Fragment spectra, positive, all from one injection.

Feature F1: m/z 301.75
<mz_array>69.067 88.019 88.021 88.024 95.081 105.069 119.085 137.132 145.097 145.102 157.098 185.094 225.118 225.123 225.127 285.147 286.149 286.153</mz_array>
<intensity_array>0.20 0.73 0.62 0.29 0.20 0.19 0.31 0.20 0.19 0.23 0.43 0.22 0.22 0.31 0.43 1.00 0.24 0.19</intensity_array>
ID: No formula scored well. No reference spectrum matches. RT = 9.9 min

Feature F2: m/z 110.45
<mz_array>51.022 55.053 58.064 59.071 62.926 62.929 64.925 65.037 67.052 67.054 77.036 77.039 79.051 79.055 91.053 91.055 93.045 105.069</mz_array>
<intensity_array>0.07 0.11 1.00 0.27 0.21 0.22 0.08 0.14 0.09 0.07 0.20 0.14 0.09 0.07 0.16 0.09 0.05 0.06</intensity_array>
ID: No formula scored well. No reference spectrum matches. RT = 9.9 min

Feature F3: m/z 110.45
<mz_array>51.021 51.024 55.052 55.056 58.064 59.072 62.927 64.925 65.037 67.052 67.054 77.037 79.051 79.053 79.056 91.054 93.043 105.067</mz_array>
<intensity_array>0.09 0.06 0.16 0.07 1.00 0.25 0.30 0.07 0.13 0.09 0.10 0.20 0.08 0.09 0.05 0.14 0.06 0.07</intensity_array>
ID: No formula scored well. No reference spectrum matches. RT = 9.9 min

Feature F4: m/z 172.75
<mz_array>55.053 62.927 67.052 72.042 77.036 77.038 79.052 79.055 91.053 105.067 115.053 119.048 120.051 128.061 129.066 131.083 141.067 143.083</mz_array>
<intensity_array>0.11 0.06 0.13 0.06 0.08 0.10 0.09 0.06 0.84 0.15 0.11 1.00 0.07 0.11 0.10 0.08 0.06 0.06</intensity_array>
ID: No formula scored well. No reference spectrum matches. RT = 9.9 min

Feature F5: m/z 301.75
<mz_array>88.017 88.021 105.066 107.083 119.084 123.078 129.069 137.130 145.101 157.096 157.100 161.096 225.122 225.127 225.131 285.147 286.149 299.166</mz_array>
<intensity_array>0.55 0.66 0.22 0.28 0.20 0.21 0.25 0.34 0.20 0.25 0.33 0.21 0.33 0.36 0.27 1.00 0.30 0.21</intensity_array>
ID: No formula scored well. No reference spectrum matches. RT = 9.9 min

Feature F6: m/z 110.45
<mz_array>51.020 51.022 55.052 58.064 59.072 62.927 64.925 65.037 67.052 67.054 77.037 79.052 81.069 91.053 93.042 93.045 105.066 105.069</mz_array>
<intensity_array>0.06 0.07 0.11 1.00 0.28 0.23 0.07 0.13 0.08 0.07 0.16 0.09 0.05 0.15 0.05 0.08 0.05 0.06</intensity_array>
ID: No formula scored well. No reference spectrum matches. RT = 9.9 min

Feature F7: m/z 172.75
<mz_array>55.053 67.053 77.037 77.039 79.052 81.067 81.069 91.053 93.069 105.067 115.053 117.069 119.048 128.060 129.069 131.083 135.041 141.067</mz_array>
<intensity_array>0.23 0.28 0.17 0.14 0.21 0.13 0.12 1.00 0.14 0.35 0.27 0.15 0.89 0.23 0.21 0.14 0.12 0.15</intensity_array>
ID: No formula scored well. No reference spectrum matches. RT = 9.9 min

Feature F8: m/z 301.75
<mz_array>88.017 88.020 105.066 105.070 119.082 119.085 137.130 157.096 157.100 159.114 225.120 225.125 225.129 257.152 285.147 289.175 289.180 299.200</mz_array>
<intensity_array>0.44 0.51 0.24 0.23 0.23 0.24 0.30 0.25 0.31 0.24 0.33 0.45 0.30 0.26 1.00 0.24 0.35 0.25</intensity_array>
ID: No formula scored well. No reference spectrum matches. RT = 9.9 min

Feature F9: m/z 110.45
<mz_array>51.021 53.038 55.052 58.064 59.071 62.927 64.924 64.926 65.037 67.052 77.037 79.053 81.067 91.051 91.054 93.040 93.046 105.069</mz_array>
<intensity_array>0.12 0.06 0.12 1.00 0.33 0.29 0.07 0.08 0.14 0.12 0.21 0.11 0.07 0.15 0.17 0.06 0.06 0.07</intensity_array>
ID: No formula scored well. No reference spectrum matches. RT = 10.0 min

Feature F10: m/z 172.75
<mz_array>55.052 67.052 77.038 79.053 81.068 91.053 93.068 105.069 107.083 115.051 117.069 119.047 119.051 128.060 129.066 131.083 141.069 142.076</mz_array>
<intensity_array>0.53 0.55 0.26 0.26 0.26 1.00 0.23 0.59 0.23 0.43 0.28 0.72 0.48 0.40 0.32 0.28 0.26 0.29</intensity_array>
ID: No formula scored well. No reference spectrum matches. RT = 10.0 min

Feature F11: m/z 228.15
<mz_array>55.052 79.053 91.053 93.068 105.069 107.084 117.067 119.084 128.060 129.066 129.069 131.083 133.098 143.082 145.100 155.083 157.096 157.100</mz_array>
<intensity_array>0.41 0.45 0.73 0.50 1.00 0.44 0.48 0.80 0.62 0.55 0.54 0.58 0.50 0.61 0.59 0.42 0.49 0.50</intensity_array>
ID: No formula scored well. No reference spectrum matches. RT = 10.0 min

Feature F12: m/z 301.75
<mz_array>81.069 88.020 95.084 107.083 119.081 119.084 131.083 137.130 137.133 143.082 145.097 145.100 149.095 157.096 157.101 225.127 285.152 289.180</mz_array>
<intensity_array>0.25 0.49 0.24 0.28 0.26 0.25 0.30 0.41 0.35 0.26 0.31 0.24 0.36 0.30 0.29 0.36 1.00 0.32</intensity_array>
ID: No formula scored well. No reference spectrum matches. RT = 10.0 min

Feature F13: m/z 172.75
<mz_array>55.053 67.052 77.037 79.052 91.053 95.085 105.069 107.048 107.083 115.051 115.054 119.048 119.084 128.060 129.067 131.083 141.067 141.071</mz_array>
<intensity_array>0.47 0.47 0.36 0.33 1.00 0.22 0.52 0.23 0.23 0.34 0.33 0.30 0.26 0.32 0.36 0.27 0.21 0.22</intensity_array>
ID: No formula scored well. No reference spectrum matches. RT = 10.0 min

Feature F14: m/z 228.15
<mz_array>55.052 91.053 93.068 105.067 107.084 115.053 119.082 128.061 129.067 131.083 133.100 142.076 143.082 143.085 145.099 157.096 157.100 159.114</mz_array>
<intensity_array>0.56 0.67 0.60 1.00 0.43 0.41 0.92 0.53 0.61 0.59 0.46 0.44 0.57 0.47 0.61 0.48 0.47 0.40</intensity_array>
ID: No formula scored well. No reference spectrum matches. RT = 10.0 min

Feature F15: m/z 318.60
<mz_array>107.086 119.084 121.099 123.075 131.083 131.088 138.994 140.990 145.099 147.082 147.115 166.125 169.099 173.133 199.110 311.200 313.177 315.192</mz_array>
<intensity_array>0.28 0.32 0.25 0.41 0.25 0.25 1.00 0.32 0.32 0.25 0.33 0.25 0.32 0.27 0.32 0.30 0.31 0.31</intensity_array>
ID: Small ions: 107.086 C8H11+. No formula scored well. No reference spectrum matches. RT = 10.0 min

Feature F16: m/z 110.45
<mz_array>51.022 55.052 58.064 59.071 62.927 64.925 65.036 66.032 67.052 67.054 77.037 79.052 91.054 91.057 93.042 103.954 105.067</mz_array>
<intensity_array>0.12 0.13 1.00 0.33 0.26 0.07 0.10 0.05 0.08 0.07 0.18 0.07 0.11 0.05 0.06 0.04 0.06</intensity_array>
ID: No formula scored well. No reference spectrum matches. RT = 10.0 min

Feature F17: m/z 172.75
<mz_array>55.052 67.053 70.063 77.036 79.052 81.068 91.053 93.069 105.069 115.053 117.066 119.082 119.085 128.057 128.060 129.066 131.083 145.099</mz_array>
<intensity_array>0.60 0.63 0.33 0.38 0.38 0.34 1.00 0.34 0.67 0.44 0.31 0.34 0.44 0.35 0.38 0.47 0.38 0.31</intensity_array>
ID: No formula scored well. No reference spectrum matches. RT = 10.0 min

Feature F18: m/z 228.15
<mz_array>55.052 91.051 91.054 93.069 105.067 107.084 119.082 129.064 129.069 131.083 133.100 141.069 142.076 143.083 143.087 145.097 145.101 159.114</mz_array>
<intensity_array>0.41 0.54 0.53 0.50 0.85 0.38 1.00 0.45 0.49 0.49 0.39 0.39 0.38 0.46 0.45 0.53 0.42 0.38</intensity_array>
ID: Small ions: 91.054 C7H7+. No formula scored well. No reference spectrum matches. RT = 10.0 min

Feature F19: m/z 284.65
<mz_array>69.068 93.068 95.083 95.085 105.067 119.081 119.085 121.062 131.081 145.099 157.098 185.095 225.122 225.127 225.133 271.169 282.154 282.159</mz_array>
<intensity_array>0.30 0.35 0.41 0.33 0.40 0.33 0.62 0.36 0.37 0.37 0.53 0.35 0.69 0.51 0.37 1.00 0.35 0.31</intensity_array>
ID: No formula scored well. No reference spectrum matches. RT = 10.0 min

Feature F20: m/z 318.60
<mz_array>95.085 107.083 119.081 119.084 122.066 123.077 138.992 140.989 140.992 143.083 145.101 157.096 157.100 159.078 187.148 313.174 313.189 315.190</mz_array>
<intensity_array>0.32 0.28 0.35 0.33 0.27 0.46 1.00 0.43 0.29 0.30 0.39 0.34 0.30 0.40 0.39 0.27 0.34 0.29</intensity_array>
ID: Small ions: 95.085 C7H11+. No formula scored well. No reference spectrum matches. RT = 10.0 min

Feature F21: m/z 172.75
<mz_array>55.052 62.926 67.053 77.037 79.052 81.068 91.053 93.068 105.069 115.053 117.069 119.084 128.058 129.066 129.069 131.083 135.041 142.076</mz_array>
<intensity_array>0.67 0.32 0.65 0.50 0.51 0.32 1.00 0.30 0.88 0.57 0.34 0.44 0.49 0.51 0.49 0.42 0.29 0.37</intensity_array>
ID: No formula scored well. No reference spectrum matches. RT = 10.0 min

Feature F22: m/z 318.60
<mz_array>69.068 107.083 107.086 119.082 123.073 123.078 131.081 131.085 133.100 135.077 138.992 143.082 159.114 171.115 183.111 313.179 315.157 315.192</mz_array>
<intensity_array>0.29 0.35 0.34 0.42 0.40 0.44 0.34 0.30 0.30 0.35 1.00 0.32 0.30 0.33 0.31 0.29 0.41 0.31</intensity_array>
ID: Small ions: 107.086 C8H11+. No formula scored well. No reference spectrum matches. RT = 10.0 min

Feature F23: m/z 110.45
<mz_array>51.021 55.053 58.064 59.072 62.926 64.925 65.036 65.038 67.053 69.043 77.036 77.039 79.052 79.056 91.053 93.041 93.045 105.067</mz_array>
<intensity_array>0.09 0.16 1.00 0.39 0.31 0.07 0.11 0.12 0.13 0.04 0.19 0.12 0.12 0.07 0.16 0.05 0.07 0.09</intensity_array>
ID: No formula scored well. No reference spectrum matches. RT = 10.0 min

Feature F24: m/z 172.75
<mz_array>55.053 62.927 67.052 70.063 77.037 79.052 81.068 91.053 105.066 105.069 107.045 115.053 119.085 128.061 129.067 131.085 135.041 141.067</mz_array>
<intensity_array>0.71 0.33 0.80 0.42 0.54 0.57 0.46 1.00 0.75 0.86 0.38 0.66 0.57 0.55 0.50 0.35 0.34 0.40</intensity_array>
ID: No formula scored well. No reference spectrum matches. RT = 10.0 min

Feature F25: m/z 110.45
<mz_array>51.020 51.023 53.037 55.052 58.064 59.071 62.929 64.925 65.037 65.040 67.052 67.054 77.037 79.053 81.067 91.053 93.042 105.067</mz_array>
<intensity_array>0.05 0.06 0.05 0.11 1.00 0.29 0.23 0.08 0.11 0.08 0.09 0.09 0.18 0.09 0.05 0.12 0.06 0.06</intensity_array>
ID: No formula scored well. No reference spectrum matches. RT = 10.0 min

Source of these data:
Species named by the depositors: Water
Preparation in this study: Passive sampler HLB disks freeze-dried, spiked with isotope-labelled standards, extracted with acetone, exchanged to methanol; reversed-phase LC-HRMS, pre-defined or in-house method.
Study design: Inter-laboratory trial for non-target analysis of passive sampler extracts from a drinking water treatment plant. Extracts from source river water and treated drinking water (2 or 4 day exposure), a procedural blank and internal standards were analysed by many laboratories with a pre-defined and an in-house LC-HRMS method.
Material: river water passive sampler extract
Method: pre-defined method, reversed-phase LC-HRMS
